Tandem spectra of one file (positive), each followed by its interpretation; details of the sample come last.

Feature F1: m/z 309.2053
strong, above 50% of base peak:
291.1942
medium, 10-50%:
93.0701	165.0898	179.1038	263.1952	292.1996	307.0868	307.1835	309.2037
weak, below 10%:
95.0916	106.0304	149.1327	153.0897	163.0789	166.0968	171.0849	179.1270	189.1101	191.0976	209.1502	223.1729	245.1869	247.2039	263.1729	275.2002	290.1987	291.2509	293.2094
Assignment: Tentative composition C18H29O4+. A better scan would help confirm this. tR 349 s.
Peaks: 309.2037: C18H29O4+ precursor; 291.1942: C18H27O3+ (loss of H2O); 247.2039: C17H27O+ (loss of CH2O3); 179.1270: C8H19O4+ (loss of C10H10); 165.0898: C10H13O2+ (loss of C8H16O2); 153.0897: C9H13O2+ (loss of C9H16O2); 149.1327: C11H17+ (loss of C7H12O4); 93.0701: C7H9+

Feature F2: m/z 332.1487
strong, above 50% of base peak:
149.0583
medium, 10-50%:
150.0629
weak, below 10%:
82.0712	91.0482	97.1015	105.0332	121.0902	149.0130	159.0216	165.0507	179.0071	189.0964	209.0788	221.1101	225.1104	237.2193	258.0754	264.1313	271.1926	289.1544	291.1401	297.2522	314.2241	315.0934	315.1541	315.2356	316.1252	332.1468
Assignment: Tentative composition C18H22NO5+. tR 349 s.
Peaks: 332.1468: C18H22NO5+ precursor; 258.0754: C14H12NO4+ (loss of C4H10O); 225.1104: C12H17O4+ (loss of C6H5NO); 149.0583: C9H9O2+ (loss of C9H13NO3); 105.0332: C7H5O+; 97.1015: C7H13+

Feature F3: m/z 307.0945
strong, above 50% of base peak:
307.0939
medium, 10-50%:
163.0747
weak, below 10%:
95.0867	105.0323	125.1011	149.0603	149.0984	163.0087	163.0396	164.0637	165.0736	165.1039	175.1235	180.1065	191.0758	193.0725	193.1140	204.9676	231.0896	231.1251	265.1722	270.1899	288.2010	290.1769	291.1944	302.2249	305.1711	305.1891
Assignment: Tentative composition C17H16NaO4+. A better scan would help confirm this. tR 351 s.
Peaks: 307.0939: C17H16NaO4+ precursor; 163.0396: C9H7O3+ (loss of C8H9NaO); 149.0603: C9H9O2+ (loss of C8H7NaO2); 95.0867: C7H11+
Structure candidates for C17H16O4 [M+Na]+, most likely first: CC(COC(=O)c1ccccc1)OC(=O)c1ccccc1: 0.17; 3-benzoyloxypropyl benzoate, O=C(OCCCOC(=O)c1ccccc1)c1ccccc1: 0.10; other: 0.73

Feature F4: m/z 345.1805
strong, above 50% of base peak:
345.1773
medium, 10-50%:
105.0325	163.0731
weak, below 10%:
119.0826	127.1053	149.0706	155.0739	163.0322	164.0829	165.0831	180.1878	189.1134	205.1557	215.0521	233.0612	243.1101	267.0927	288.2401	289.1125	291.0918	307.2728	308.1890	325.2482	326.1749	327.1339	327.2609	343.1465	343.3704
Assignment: Tentative composition C19H25N2O4+. A better scan would help confirm this. tR 351 s.
Peaks: 345.1773: C19H25N2O4+ precursor; 189.1134: C9H17O4+ (loss of C10H8N2); 163.0731: C5H11N2O4+ (loss of C14H14); 149.0706: C8H9N2O+ (loss of C11H16O3); 119.0826: C4H11N2O2+; 105.0325: C7H5O+

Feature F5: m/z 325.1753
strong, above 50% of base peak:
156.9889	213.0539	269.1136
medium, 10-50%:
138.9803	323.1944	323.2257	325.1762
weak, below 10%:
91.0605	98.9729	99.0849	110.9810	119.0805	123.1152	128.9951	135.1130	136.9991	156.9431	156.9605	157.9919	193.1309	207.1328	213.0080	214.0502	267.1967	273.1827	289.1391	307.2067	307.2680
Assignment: Tentative composition C14H30O6P+. A better scan would help confirm this. tR 353 s.
Peaks: 325.1762: C14H30O6P+ precursor; 269.1136: C10H22O6P+ (loss of C4H8); 213.0539: C6H14O6P+ (loss of C8H16); 156.9889: C2H6O6P+ (loss of C12H24); 138.9803: C2H4O5P+ (loss of C12H26O); 136.9991: C3H6O4P+ (loss of C11H24O2); 128.9951: CH6O5P+ (loss of C13H24O); 123.1152: C9H15+
Structure candidates for C14H29O6P [M+H]+, most likely first: butyl dibutoxyphosphorylmethyl carbonate, CCCCOC(=O)OCP(=O)(OCCCC)OCCCC: 0.15; other: 0.85

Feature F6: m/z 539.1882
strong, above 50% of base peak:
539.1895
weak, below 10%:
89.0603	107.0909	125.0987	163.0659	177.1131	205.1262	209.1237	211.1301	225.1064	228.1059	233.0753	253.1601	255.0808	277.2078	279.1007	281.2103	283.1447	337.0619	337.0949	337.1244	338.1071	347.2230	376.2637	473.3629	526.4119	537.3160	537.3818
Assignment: Tentative composition C27H32NaO10+. Another ion of the same compound would help confirm this. tR 353 s.

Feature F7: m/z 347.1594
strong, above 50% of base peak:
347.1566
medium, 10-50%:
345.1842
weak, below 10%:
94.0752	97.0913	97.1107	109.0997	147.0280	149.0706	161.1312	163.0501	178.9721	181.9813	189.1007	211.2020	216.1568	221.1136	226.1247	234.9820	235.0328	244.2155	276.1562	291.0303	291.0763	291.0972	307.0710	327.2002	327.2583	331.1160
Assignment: Tentative composition C14H29NaO6P+. Another ion of the same compound would help confirm this. tR 354 s.

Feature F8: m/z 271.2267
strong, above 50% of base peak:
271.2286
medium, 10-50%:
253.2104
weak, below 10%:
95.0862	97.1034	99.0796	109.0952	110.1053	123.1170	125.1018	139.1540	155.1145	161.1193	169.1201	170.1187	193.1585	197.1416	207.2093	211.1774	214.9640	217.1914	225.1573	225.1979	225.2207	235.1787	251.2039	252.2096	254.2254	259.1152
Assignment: Tentative composition C16H31O3+. A better scan would help confirm this. tR 354 s.

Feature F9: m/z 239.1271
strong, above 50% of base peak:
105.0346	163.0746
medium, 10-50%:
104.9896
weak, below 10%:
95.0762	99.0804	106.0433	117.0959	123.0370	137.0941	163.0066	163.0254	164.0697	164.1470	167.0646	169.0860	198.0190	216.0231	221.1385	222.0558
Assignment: Ion C13H19O4+, likely [M+H]+ of C13H18O4; structure open. Likely class: Benzene and substituted derivatives. A better scan would help confirm this. tR 356 s.
Peaks: 169.0860: C9H13O3+ (loss of C4H6O); 163.0746: C10H11O2+ (loss of C3H8O2); 105.0346: C7H5O+ (loss of C6H14O3); 99.0804: C6H11O+ (loss of C7H8O3)

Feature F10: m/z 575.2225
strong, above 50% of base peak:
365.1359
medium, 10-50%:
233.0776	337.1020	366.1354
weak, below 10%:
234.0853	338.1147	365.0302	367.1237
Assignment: Ion C31H36NaO9+, likely [M+Na]+ of C31H36O9; structure open. A better scan would help confirm this. tR 356 s.
Peaks: 337.1020: C18H18NaO5+; 233.0776: C11H14NaO4+

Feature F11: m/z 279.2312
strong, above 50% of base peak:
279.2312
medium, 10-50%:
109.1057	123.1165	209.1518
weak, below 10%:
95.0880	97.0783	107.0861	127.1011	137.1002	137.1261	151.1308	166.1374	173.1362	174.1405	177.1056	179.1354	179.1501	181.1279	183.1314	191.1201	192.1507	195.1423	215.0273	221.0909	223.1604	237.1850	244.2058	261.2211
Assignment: Tentative composition C18H31O2+. tR 357 s.

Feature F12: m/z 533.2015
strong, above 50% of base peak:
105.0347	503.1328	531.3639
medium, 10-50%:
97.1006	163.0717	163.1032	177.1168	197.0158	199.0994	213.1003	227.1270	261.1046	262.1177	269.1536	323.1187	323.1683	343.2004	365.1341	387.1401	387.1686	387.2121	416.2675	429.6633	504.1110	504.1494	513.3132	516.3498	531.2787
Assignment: Tentative composition C26H26FN8O4+. A better scan would help confirm this. tR 359 s.
Peaks: 97.1006: C7H13+

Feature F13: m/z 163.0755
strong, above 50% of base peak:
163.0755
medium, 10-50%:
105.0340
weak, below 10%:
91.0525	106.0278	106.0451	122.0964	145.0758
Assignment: Ion C10H11O2+, likely [M+H]+ of C10H10O2; structure open. A better scan would help confirm this. tR 360 s.
Peaks: 163.0755: C10H11O2+ precursor; 105.0340: C7H5O+ (loss of C3H6O)
Structure candidates for C10H10O2 [M+H]+, most likely first: Benzoylacetone, CC(=O)CC(=O)c1ccccc1: 0.27; Allyl benzoate, C=CCOC(=O)c1ccccc1: 0.12; 1-hexa-1,3,5-triynoxybutan-2-ol, C#CC#CC#COCC(O)CC: 0.08; other: 0.53

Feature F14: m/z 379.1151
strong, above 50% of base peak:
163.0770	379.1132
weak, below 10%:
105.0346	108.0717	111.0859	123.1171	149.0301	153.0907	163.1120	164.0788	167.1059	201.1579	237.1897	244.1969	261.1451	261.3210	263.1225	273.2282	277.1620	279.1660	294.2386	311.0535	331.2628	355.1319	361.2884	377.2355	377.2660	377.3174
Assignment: Ion C20H20NaO6+, likely [M+Na]+ of C20H20O6; structure open. Likely class: Benzene and substituted derivatives. A better scan would help confirm this. tR 361 s.
Peaks: 379.1132: C20H20NaO6+ precursor; 311.0535: C15H12NaO6+ (loss of C5H8); 163.0770: C10H11O2+; 153.0907: C9H13O2+; 105.0346: C7H5O+

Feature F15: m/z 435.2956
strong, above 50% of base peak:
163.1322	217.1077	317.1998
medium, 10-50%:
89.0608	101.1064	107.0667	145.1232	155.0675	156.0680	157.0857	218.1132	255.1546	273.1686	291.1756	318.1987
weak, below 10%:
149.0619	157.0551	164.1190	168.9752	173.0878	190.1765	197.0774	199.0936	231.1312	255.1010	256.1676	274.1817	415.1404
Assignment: Composition C22H43O8+; not identified further. A better scan would help confirm this. tR 362 s.

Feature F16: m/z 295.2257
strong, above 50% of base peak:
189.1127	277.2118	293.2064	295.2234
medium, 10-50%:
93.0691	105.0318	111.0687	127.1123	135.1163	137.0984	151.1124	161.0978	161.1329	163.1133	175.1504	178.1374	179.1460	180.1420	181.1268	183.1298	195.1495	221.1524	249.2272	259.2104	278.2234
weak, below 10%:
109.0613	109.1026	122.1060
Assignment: Composition C18H31O3+; not identified further. tR 362 s.

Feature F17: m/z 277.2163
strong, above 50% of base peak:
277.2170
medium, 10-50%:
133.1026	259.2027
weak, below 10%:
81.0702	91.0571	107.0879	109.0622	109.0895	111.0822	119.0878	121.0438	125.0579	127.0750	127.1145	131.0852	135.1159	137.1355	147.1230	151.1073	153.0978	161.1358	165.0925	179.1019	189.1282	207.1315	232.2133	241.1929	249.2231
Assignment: Tentative composition C18H29O2+. tR 369 s.

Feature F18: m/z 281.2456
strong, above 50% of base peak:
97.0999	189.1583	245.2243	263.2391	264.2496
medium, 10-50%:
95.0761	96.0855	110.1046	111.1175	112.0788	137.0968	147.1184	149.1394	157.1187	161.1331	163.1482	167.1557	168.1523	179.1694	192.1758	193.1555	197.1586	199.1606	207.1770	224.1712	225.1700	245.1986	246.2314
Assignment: Mass differences fit 2 H2O to 245.2243. Fragments with one fitting formula: 111.1175 C8H15+, 97.0999 C7H13+. tR 370 s.

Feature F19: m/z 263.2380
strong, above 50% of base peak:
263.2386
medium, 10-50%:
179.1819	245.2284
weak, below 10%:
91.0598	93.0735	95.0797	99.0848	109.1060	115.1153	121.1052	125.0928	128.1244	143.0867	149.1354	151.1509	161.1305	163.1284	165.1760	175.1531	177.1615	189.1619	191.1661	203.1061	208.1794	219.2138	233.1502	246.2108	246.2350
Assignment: Tentative composition C18H31O+. tR 372 s.

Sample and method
Sample origin: Homo sapiens
Mass spectrometer: maXis
Treatment: decomposition of donor body outdoors
Method: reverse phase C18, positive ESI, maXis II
Clinical group: deceased
Material: skin swab
Extract: 80% methanol
Project: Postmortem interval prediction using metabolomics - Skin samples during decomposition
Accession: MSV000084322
